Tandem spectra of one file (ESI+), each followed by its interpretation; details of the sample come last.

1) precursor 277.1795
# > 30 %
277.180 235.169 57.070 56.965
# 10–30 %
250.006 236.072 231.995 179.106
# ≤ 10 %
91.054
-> Ion C17H25O3+, likely [M+H]+ of C17H24O3; structure open. Confidence 0.84. Elutes at 12.8 min.
Ranked candidates for C17H24O3 [M+H]+: (2,6-ditert-butyl-4-formylphenyl) acetate, CC(=O)Oc1c(C(C)(C)C)cc(C=O)cc1C(C)(C)C 0.22; 1-(3,5-ditert-butyl-4-hydroxyphenyl)propane-1,2-dione, CC(=O)C(=O)c1cc(C(C)(C)C)c(O)c(C(C)(C)C)c1 0.07; 6,8-ditert-butyl-2-hydroxy-2,3-dihydrochromen-4-one, CC(C)(C)c1cc2c(c(C(C)(C)C)c1)OC(O)CC2=O 0.03; (2,4-ditert-butyl-6-formylphenyl) acetate, CC(=O)Oc1c(C=O)cc(C(C)(C)C)cc1C(C)(C)C 0.03; not listed 0.65
Peak assignments: m/z 57.070 C4H9+; m/z 91.054 C7H7+; m/z 179.106 C11H15O2+ (loss of C6H10O); m/z 235.169 C15H23O2+ (loss of C2H2O); m/z 277.180 C17H25O3+ (precursor)

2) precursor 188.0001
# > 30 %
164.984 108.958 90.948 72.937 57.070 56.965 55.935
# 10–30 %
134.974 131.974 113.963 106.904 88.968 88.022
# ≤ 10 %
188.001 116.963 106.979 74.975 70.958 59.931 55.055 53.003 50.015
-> Likely inorganic or metal-containing ion. Confidence 0.80. Elutes at 13.0 min.

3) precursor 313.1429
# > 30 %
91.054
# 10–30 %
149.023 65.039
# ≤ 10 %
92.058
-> Likely Benzyl butyl phthalate, CCCCOC(=O)c1ccccc1C(=O)OCc1ccccc1 or a close isomer (C19H20O4, [M+H]+). Likely class: Benzene and substituted derivatives. Confidence 0.84. Elutes at 13.0 min.
Ranked candidates for C19H20O4 [M+H]+: Benzyl butyl phthalate, CCCCOC(=O)c1ccccc1C(=O)OCc1ccccc1 0.84; not listed 0.16
Peak assignments: m/z 65.039 C5H5+; m/z 91.054 C7H7+; m/z 149.023 C8H5O3+

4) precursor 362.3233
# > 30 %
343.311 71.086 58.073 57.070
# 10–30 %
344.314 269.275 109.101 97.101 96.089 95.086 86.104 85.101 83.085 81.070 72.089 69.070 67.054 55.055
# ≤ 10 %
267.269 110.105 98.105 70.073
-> By mass alone: 109.101 C8H13+, 97.101 C7H13+, 95.086 C7H11+, 85.101 C6H13+, 83.085 C6H11+, 81.070 C6H9+, 71.086 C5H11+, 69.070 C5H9+, 67.054 C5H7+, 57.070 C4H9+, 55.055 C4H7+. Elutes at 13.0 min.

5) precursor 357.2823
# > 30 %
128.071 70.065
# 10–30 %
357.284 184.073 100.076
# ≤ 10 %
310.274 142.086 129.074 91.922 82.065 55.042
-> By mass alone: 142.086 C7H12NO2+, 128.071 C6H10NO2+, 100.076 C5H10NO+, 82.065 C5H8N+, 70.065 C4H8N+. Possible markers: 70.065 (proline immonium). Elutes at 13.0 min.

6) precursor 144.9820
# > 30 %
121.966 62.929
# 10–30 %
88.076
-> Likely inorganic or metal-containing ion. Confidence 0.80. Elutes at 12.9 min.

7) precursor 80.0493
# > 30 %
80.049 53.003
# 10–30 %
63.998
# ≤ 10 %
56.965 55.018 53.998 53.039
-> The ion is C5H6N+. Possibly formed in the source. Some main peaks are unassigned, so the spectrum may be mixed. Elutes at 12.9 min.

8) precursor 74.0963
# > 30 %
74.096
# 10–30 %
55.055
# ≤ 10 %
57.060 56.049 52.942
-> The ion is C4H12N+. A better scan would help confirm this. Elutes at 13.0 min.

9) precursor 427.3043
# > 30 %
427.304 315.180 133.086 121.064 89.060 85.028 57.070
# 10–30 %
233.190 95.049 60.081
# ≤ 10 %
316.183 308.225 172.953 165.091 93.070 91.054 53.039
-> Likely CC(C)(C)CC(C)(C)c1ccc(OCCOCCOCCOCCOCCO)cc1 (C24H42O6, [M+H]+). Likely class: Benzene and substituted derivatives. Confidence 0.72. Elutes at 12.9 min.
Ranked candidates for C24H42O6 [M+H]+: CC(C)(C)CC(C)(C)c1ccc(OCCOCCOCCOCCOCCO)cc1 0.72; not listed 0.28
Peak assignments: m/z 53.039 C4H5+; m/z 57.070 C4H9+; m/z 85.028 C4H5O2+; m/z 91.054 C7H7+; m/z 93.070 C7H9+; m/z 95.049 C6H7O+; m/z 121.064 C8H9O+; m/z 165.091 C10H13O2+; m/z 233.190 C16H25O+; m/z 315.180 C16H27O6+; m/z 427.304 C24H43O6+ (precursor)

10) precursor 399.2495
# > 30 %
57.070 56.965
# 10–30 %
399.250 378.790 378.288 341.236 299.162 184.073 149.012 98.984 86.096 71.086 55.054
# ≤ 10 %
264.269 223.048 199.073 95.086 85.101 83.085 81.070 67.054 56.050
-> By mass alone: 95.086 C7H11+, 86.096 C5H12N+, 85.101 C6H13+, 83.085 C6H11+, 81.070 C6H9+, 71.086 C5H11+, 67.054 C5H7+, 57.070 C4H9+, 56.050 C3H6N+, 55.054 C4H7+. Elutes at 12.9 min.

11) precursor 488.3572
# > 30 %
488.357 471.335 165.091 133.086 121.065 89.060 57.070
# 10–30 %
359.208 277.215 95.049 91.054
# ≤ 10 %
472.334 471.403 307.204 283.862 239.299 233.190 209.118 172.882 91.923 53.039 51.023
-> Tentatively CC(C)(C)CC(C)(C)c1ccc(OCCOCCOCCOCCOCCOCCO)cc1 (C26H46O7, [M+NH4]+). Likely class: Benzene and substituted derivatives. Confidence 0.69. Elutes at 12.8 min.
Ranked candidates for C26H46O7 [M+NH4]+: CC(C)(C)CC(C)(C)c1ccc(OCCOCCOCCOCCOCCOCCO)cc1 0.69; not listed 0.31
Peak assignments: m/z 51.023 C4H3+; m/z 53.039 C4H5+; m/z 57.070 C4H9+; m/z 91.054 C7H7+; m/z 95.049 C6H7O+; m/z 121.065 C8H9O+; m/z 165.091 C10H13O2+; m/z 209.118 C12H17O3+; m/z 233.190 C16H25O+; m/z 488.357 C26H50NO7+ (precursor)

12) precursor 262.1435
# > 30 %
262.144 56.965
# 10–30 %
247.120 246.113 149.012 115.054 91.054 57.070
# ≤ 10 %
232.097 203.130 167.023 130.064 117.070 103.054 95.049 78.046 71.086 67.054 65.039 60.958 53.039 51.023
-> Ion C15H20NO3+, likely [M+H]+ of C15H19NO3; structure open. Confidence 0.71. Elutes at 12.8 min.
Peak assignments: m/z 51.023 C4H3+; m/z 53.039 C4H5+; m/z 57.070 C4H9+; m/z 65.039 C5H5+; m/z 67.054 C5H7+; m/z 71.086 C5H11+; m/z 78.046 C6H6+•; m/z 91.054 C7H7+; m/z 95.049 C6H7O+; m/z 103.054 C8H7+; m/z 115.054 C9H7+; m/z 117.070 C9H9+; m/z 130.064 C9H8N+; m/z 203.130 C13H17NO+•; m/z 232.097 C13H14NO3+ (loss of C2H6); m/z 246.113 C14H16NO3+ (loss of CH4); m/z 247.120 C14H17NO3+•; m/z 262.144 C15H20NO3+ (precursor)

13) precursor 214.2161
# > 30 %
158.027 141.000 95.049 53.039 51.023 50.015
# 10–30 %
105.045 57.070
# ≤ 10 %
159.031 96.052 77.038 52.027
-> Best ion formula, uncertain: C13H28NO+. Elutes at 12.9 min.

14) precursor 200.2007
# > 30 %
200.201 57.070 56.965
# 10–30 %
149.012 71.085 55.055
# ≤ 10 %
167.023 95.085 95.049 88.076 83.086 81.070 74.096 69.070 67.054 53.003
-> The ion is C12H26NO+. Elutes at 12.9 min.

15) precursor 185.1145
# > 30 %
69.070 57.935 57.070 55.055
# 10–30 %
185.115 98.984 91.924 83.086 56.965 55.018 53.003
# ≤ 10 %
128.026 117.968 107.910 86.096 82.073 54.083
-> By mass alone: 57.070 C4H9+. Elutes at 13.0 min.

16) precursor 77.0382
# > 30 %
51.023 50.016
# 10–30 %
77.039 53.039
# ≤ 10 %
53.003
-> Best ion formula, uncertain: C6H5+. Possibly formed in the source. Confidence 0.67. Elutes at 13.0 min.
Peak assignments: m/z 50.016 C4H2+•; m/z 51.023 C4H3+ (loss of C2H2); m/z 77.039 C6H5+ (precursor)

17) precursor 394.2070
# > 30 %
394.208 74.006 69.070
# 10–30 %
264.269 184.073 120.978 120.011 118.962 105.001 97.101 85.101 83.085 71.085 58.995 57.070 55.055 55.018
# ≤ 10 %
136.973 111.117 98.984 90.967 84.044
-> Formula candidates: C18H36NO4S2+ 0.72. Top candidate: [M+H]+ of C18H35NO4S2. Under C18H36NO4S2+: assigned ions: 136.973 C3H5O2S2+, 120.978 C3H5OS2+, 120.011 C3H6NO2S+, 118.962 C3H3OS2+, 111.117 C8H15+, 105.001 C3H5O2S+, 97.101 C7H13+, 90.967 C2H3S2+, 85.101 C6H13+, 84.044 C4H6NO+, 83.085 C6H11+, 74.006 C2H4NS+, 71.085 C5H11+, 69.070 C5H9+, 58.995 C2H3S+, 57.070 C4H9+, 55.055 C4H7+, 55.018 C3H3O+. Elutes at 13.0 min.

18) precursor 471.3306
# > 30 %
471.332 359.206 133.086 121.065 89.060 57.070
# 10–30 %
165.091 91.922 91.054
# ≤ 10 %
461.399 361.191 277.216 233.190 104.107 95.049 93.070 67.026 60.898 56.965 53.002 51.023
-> Likely CC(C)(C)CC(C)(C)c1ccc(OCCOCCOCCOCCOCCOCCO)cc1 (C26H46O7, [M+H]+). Likely class: Benzene and substituted derivatives. Confidence 0.74. Elutes at 12.8 min.
Ranked candidates for C26H46O7 [M+H]+: CC(C)(C)CC(C)(C)c1ccc(OCCOCCOCCOCCOCCOCCO)cc1 0.74; not listed 0.26
Peak assignments: m/z 51.023 C4H3+; m/z 53.002 C3HO+; m/z 57.070 C4H9+; m/z 91.054 C7H7+; m/z 93.070 C7H9+; m/z 95.049 C6H7O+; m/z 121.065 C8H9O+; m/z 165.091 C10H13O2+; m/z 233.190 C16H25O+; m/z 277.216 C18H29O2+; m/z 359.206 C18H31O7+; m/z 471.332 C26H47O7+ (precursor)

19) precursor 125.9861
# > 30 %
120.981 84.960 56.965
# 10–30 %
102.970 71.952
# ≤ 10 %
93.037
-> Likely inorganic or metal-containing ion. Confidence 0.80. Elutes at 12.9 min.

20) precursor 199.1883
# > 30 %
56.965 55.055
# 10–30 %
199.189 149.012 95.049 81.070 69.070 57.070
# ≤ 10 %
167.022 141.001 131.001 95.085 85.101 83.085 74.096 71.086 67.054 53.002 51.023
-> The ion is C12H24NO+. The selected precursor is its M+1 isotope peak. Elutes at 13.0 min.

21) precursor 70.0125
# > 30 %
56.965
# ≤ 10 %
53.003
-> Likely inorganic or metal-containing ion. A better scan would help confirm this. Confidence 0.78. Elutes at 13.0 min.

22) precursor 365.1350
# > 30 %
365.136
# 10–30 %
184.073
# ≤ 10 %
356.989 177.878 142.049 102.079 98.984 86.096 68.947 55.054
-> By mass alone: 86.096 C5H12N+, 55.054 C4H7+. Elutes at 12.9 min.

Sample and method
Species: Homo sapiens
Instrument: Q Exactive
Clinical group: first episode psychosis
Material: plasma
Title: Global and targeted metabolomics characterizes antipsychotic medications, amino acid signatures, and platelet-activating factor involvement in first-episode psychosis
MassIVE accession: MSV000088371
